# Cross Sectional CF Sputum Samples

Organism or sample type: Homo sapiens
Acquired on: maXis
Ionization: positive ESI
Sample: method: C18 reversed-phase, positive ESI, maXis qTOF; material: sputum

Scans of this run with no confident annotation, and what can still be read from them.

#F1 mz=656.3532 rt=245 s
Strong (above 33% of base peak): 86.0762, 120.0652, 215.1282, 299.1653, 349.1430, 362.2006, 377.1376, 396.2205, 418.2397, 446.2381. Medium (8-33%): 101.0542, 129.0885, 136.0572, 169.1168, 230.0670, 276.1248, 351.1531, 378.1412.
Formula: undetermined. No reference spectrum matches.

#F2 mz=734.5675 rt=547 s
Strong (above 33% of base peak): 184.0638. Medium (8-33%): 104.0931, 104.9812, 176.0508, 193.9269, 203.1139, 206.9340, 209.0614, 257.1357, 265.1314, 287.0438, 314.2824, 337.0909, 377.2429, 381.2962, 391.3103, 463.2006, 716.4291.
Tentatively the lipid PA 37:1 (C40H77O8P, [M+NH4]+). (p = 0.58).
Annotated peaks: 104.9812: C2HO5+; 265.1314: C14H19NO4+•; 314.2824: C22H36N+; 377.2429: C19H38O5P+

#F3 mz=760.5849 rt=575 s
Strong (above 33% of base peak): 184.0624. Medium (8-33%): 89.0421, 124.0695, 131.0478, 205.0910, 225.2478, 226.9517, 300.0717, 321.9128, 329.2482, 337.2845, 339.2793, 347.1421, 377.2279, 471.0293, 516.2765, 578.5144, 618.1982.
Ion formula probably C42H83NO8P+. Much of the strong signal is not assigned to this ion.
